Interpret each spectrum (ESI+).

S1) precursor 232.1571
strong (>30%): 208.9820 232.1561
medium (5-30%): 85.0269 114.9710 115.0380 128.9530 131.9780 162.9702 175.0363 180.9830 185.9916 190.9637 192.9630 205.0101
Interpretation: Tentative composition C11H22NO4+. This scan alone may not settle the call. Some main peaks are unassigned, so the spectrum may be mixed. Elutes at 70 s.

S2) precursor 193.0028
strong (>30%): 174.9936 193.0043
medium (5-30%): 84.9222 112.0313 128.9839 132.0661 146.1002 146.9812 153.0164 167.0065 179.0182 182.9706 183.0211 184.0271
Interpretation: Precursor loses H2O to 174.9936. No formula scored well. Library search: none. Elutes at 78 s.

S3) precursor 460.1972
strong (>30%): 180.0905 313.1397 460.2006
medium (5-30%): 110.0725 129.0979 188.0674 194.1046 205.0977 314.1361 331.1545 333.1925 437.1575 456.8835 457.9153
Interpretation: [M+H]+ of C20H25N7O6; best candidate, uncertain: 5-methyltetrahydrofolic acid, CN1c2c(nc(N)[nH]c2=O)NCC1CNc1ccc(C(=O)NC(CCC(=O)O)C(=O)O)cc1. Elutes at 99 s.
Peak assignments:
- 110.0725 = C5H8N3+
- 205.0977 = C11H13N2O2+
- 331.1545 = C15H19N6O3+
- 333.1925 = C17H25N4O3+
- 460.2006 = C20H26N7O6+ precursor
Possible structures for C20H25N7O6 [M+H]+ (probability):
- 5-methyltetrahydrofolic acid, CN1c2c(nc(N)[nH]c2=O)NCC1CNc1ccc(C(=O)NC(CCC(=O)O)C(=O)O)cc1 0.56
- Nc1nc2c(c(=O)[nH]1)NC(CCNc1ccc(C(=O)NC(CCC(=O)O)C(=O)O)cc1)CN2 0.12
- not listed 0.32

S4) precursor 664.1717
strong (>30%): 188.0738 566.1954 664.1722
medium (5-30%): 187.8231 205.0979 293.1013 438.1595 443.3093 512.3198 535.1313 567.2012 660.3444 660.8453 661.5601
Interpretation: Precursor loses H3PO4 to 566.1954, C5H7NO3 to 535.1313. No formula scored well. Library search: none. Elutes at 99 s.

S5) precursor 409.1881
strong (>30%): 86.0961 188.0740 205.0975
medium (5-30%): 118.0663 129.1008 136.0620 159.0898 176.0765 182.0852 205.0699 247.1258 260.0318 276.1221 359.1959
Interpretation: Tentative composition C22H25N4O4+. This scan alone may not settle the call. Elutes at 101 s.
Peak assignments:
- 86.0961 = C5H12N+
- 118.0663 = C8H8N+
- 136.0620 = C4H10NO4+
- 159.0898 = C5H11N4O2+
- 188.0740 = C11H10NO2+
- 205.0975 = C11H13N2O2+
- 247.1258 = C17H15N2+
- 276.1221 = C15H18NO4+

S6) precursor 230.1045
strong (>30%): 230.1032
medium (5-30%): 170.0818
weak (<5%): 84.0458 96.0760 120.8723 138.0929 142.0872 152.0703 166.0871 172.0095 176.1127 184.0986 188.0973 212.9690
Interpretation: Tentative composition C10H16NO5+. Elutes at 111 s.
Peak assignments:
- 84.0458 = C4H6NO+
- 138.0929 = C8H12NO+ (loss of C2H4O4)
- 142.0872 = C7H12NO2+ (loss of C3H4O3)
- 152.0703 = C8H10NO2+ (loss of C2H6O3)
- 166.0871 = C9H12NO2+ (loss of CH2O2 + H2O)
- 170.0818 = C8H12NO3+ (loss of C2H4O2)
- 184.0986 = C9H14NO3+ (loss of CH2O2)
- 230.1032 = C10H16NO5+ precursor

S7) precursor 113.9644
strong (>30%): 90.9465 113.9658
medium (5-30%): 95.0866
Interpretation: Reads as iron adduct ion (FeC2H4NO+). This scan alone may not settle the call. Elutes at 116 s.

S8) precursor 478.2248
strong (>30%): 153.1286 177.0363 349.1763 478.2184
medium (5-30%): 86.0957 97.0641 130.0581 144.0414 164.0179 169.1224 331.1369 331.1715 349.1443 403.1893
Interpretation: By mass alone: 86.0957 C5H12N+. Often a marker: 86.0957 (leucine or isoleucine immonium); isomers are possible. No formula scored well. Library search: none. Elutes at 127 s.

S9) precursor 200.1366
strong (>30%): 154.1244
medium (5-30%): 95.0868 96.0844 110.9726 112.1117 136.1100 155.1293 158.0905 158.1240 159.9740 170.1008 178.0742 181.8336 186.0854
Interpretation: No formula scored well. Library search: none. Elutes at 137 s.

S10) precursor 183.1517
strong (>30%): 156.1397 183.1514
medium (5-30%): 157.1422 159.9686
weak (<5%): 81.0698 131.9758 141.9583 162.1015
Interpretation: C10H19N2O+; most likely C10H18N2O as [M+H]+. No structure assigned. This scan alone may not settle the call. Elutes at 143 s.
Peak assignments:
- 156.1397 = C9H18NO+ (loss of HCN)
- 183.1514 = C10H19N2O+ precursor

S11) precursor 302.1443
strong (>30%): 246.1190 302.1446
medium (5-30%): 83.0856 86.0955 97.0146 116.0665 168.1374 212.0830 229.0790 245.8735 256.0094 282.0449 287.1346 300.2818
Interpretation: By mass alone: 86.0955 C5H12N+, 83.0856 C6H11+. Often a marker: 86.0955 (leucine or isoleucine immonium); isomers are possible. No formula scored well. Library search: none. Elutes at 145 s.

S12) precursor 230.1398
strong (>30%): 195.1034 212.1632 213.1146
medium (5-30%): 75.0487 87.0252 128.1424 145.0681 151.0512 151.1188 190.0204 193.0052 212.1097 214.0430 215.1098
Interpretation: Tentative composition C11H20NO4+. Elutes at 150 s.

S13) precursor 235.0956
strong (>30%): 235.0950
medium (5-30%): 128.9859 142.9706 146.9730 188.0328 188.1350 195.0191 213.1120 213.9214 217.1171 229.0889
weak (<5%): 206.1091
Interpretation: Tentative composition C11H16NaO4+. This ion alone may not settle the call. Elutes at 150 s.

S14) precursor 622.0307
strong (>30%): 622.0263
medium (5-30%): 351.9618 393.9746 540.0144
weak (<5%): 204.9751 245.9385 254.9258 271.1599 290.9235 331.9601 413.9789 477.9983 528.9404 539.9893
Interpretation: No formula scored well. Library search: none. Elutes at 152 s.

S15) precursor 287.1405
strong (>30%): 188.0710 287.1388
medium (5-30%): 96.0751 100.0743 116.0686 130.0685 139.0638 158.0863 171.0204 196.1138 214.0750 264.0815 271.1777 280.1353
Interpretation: Tentative composition C16H19N2O3+. Elutes at 153 s.
Peak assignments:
- 188.0710 = C11H10NO2+ (loss of C5H9NO)
- 196.1138 = C14H14N+ (loss of C2H5NO3)
- 287.1388 = C16H19N2O3+ precursor
Possible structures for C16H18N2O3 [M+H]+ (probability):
- CC(=O)C=C(C)NC(Cc1c[nH]c2ccccc12)C(=O)O 0.39
- not listed 0.61

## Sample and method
Sample origin: Mus musculus
Acquired on: Bruker impact HD (Q-TOF)
Preparation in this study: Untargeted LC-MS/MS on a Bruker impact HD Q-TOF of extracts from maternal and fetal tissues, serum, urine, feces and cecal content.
This injection: time: embryonic day 17.5; material: fetal brain
Project: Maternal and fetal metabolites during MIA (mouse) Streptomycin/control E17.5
